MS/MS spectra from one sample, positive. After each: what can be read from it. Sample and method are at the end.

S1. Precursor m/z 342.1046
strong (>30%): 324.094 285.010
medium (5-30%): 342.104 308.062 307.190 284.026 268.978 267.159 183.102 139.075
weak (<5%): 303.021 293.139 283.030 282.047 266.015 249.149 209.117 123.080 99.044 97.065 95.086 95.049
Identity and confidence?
Losses from the precursor: H2O to 324.094. Small ions: 139.075 C8H11O2+. Formula: undetermined. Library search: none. Observed at 472 s.

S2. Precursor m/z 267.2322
strong (>30%): 249.147 235.206 [C16H27O+] 217.195 [C16H25+] 209.117 161.133 147.117 135.117 [C10H15+] 133.101 123.117 [C9H15+] 123.080 121.101 119.086 [C9H11+] 109.101 [C8H13+] 107.086 [C8H11+] 105.070 [C8H9+] 97.101 [C7H13+] 95.086 [C7H11+] 93.070 [C7H9+] 83.086 [C6H11+] 81.070 [C6H9+]
medium (5-30%): 137.096 [C9H13O+] 91.054 [C7H7+]
Annotation?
Ion formula C17H31O2+; adduct and structure open. Estimated probability 1.00. Observed at 555 s.

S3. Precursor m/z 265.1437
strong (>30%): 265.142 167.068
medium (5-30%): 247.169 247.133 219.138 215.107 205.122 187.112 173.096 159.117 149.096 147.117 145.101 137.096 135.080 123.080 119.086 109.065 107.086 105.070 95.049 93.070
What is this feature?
Losses from the precursor: H2O to 247.133, CH2O2 to 219.138, C2H4O2 to 205.122, C6H10O4 to 119.086. Small ions: 159.117 C12H15+, 147.117 C11H15+, 145.101 C11H13+, 137.096 C9H13O+, 119.086 C9H11+, 109.065 C7H9O+, 107.086 C8H11+, 105.070 C8H9+, 95.049 C6H7O+, 93.070 C7H9+. Formula: undetermined. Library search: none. Observed at 515 s.

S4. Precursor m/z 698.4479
strong (>30%): 698.449 [precursor]
medium (5-30%): 536.395 [C31H54NO6+] 518.384 [C31H52NO5+] 238.180 [C14H24NO2+] 156.102 [C8H14NO2+]
weak (<5%): 500.373 [C31H50NO4+] 444.347 [C28H46NO3+] 312.217 [C17H30NO4+] 183.102 [C10H15O3+] 159.117 [C12H15+] 149.096 133.101 123.081 121.101 119.086 [C9H11+] 111.081 [C7H11O+] 109.065 [C7H9O+] 107.086 [C8H11+] 105.070 [C8H9+] 99.044 [C5H7O2+] 95.086 [C7H11+] 93.070 [C7H9+]
What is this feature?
Ion formula probably C37H64NO11+. Estimated probability 0.88. Observed at 570 s.

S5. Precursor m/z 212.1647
strong (>30%): 212.165 [precursor] 166.159 [C11H20N+] 154.095 153.127 [C10H17O+] 152.115 149.133 [C11H17+] 135.117 [C10H15+] 134.105 107.086 [C8H11+] 100.047 99.044 [C5H7O2+] 97.065 [C6H9O+] 95.086 [C7H11+] 93.070 [C7H9+] 83.086 [C6H11+] 81.070 [C6H9+]
medium (5-30%): 194.126 176.116 153.091 [C9H13O2+] 136.084 111.081 [C7H11O+] 109.101 [C8H13+]
Annotation?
Ion formula probably C12H22NO2+. Estimated probability 0.86. Observed at 500 s.

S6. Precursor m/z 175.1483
strong (>30%): 175.148 [precursor] 157.101 133.101 119.086 [C9H11+] 98.984
medium (5-30%): 147.117 [C11H15+] 145.101 [C11H13+] 142.078 131.086 [C10H11+] 107.086 [C8H11+] 105.070 [C8H9+] 95.086 [C7H11+] 93.070 [C7H9+] 91.054 [C7H7+] 81.070 [C6H9+] 79.054 [C6H7+]
weak (<5%): 147.080 133.065 129.070 121.101 117.070 [C9H9+] 109.101 [C8H13+]
What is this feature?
Ion formula C13H19+; adduct and structure open. May be an in-source fragment. Estimated probability 0.98. Observed at 563 s.

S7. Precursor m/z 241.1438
strong (>30%): 223.169 205.159 191.107 [C12H15O2+] 187.148 181.122 [C11H17O2+] 177.164 163.148 [C12H19+] 163.112 [C11H15O+] 151.112 [C10H15O+] 149.096 147.117 [C11H15+] 145.101 [C11H13+] 135.117 [C10H15+] 123.080 121.101 111.081 [C7H11O+] 109.101 [C8H13+] 107.086 [C8H11+] 99.044 [C5H7O2+] 95.086 [C7H11+] 93.070 [C7H9+] 81.070 [C6H9+]
Annotation?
Ion formula C13H21O4+; adduct and structure open. This scan alone may not settle the call. Estimated probability 0.97. Observed at 551 s.
Ranked candidates for C13H20O4 [M+H]+: methyl 7-(3-hydroxy-5-oxocyclopenten-1-yl)heptanoate, COC(=O)CCCCCCC1=CC(O)CC1=O (0.08); methyl 7-(2,5-dioxocyclopentyl)heptanoate, COC(=O)CCCCCCC1C(=O)CCC1=O (0.08); methyl 7-(2-methyl-5-oxo-2H-furan-4-yl)heptanoate, COC(=O)CCCCCCC1=CC(C)OC1=O (0.03); methyl 7-(4-hydroxy-5-oxocyclopenten-1-yl)heptanoate, COC(=O)CCCCCCC1=CCC(O)C1=O (0.03); something else (0.78)

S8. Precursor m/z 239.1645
strong (>30%): 207.102 179.143 [C12H19O+] 179.107 [C11H15O2+] 165.091 [C10H13O2+] 161.132 [C12H17+] 149.060 123.080 119.086 [C9H11+] 111.080 [C7H11O+] 109.101 [C8H13+]
medium (5-30%): 221.153 [C14H21O2+] 181.086 [C10H13O3+] 163.112 [C11H15O+] 161.096 [C11H13O+] 147.080 121.101 113.060 [C6H9O2+] 109.065 [C7H9O+] 107.085 [C8H11+] 105.033 [C7H5O+] 95.086 [C7H11+] 85.065 [C5H9O+]
Identity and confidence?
Likely formula C14H22O3 ([M+H]+, ion C14H23O3+). Estimated probability 0.81. Observed at 506 s.

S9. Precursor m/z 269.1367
strong (>30%): 269.136 [precursor] 251.164 233.154 223.169 215.143 205.159 177.091 [C11H13O2+] 149.096 137.096 [C9H13O+] 123.080 111.080 [C7H11O+] 109.101 [C8H13+] 109.065 [C7H9O+] 107.086 [C8H11+] 99.044 [C5H7O2+] 95.086 [C7H11+]
medium (5-30%): 191.143 191.107 [C12H15O2+] 175.112 [C12H15O+] 173.133 135.080 121.101
Annotation?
Ion formula probably C12H22NaO5+. Another ion of the same compound would help confirm this. Estimated probability 0.87. Observed at 463 s.

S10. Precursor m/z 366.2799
strong (>30%): 366.279 [precursor]
medium (5-30%): 348.269 [C25H34N+] 221.117 176.144 [C12H18N+]
weak (<5%): 331.191 183.102 178.159 [C12H20N+] 174.128 [C12H16N+] 157.101 [C12H13+] 145.101 [C11H13+] 143.086 [C11H11+] 136.112 [C9H14N+] 134.096 [C9H12N+] 131.086 [C10H11+] 119.086 [C9H11+] 109.065 [C7H9O+] 107.086 [C8H11+] 105.070 [C8H9+] 99.044 93.070 [C7H9+] 91.054 [C7H7+] 84.081 [C5H10N+]
Identity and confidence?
Ion formula probably C25H36NO+. Estimated probability 0.79. Observed at 460 s.

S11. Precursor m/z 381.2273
strong (>30%): 381.226 [precursor] 165.091 [C10H13O2+] 125.096 123.080 109.065 [C7H9O+] 99.044 [C5H7O2+] 95.049 [C6H7O+] 93.070 [C7H9+] 85.065 [C5H9O+]
medium (5-30%): 221.117 [C13H17O3+] 183.102 [C10H15O3+] 175.112 [C12H15O+] 153.091 [C9H13O2+] 149.096 135.080 133.101 127.075 [C7H11O2+] 125.060 [C7H9O2+] 119.086 [C9H11+] 111.081 [C7H11O+] 107.086 [C8H11+] 95.086 [C7H11+]
What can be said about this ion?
Ion formula probably C21H33O6+. Estimated probability 0.74. Observed at 452 s.

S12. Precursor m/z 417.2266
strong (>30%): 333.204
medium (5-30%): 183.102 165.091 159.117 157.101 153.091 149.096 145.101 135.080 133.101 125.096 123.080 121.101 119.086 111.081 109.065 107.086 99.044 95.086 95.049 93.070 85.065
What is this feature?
Small ions: 165.091 C10H13O2+, 159.117 C12H15+, 157.101 C12H13+, 153.091 C9H13O2+, 145.101 C11H13+, 119.086 C9H11+, 111.081 C7H11O+, 109.065 C7H9O+, 107.086 C8H11+, 99.044 C5H7O2+, 95.086 C7H11+, 95.049 C6H7O+, 93.070 C7H9+, 85.065 C5H9O+. Formula: undetermined. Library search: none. Observed at 481 s.

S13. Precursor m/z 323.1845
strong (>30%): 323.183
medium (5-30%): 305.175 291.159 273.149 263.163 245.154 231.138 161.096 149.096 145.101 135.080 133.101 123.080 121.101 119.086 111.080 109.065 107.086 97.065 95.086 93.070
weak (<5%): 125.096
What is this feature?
Losses from the precursor: H2O to 305.175, CH4O to 291.159, C2H4O2 to 263.163. Small ions: 145.101 C11H13+, 119.086 C9H11+, 111.080 C7H11O+, 109.065 C7H9O+, 107.086 C8H11+, 97.065 C6H9O+, 95.086 C7H11+, 93.070 C7H9+. Formula: undetermined. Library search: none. Observed at 569 s.

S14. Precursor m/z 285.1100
strong (>30%): 285.110 [precursor]
medium (5-30%): 249.149 222.969 207.138 189.128 [C13H17O+] 160.977 149.096 125.000 123.080 121.101 119.086 [C9H11+] 113.060 [C6H9O2+] 111.080 [C7H11O+] 109.065 [C7H9O+] 107.086 [C8H11+] 105.070 [C8H9+] 99.044 [C5H7O2+] 98.984 97.065 [C6H9O+] 95.086 [C7H11+] 95.049 [C6H7O+] 93.070 [C7H9+]
Annotation?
Ion formula probably C15H18NaO4+. Another ion of the same compound would help confirm this. Estimated probability 0.52. Observed at 448 s.

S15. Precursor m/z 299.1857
strong (>30%): 263.164 [C16H23O3+] 249.149 [C15H21O3+] 231.138 [C15H19O2+] 222.121 191.107 189.127 [C13H17O+] 179.107 [C11H15O2+] 171.117 [C13H15+] 169.122 [C10H17O2+] 149.096 141.055 [C7H9O3+] 137.096 [C9H13O+] 135.080 123.080 121.101 111.080 [C7H11O+] 111.044 [C6H7O2+] 109.065 [C7H9O+] 107.086 [C8H11+] 99.044 [C5H7O2+]
medium (5-30%): 151.112 [C10H15O+] 139.075 [C8H11O2+]
Identity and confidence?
Likely formula C16H26O5 ([M+H]+, ion C16H27O5+). Estimated probability 0.81. Observed at 505 s.

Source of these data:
Source given for the study: environmental samples
Mass spectrometer: Q Exactive
Preparation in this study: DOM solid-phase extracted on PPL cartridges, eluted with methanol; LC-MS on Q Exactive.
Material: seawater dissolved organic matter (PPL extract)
Setting: water depth 10 m
Extract: PPL solid-phase extraction, methanol
Project: DOM - Patagonia Fjord
Repository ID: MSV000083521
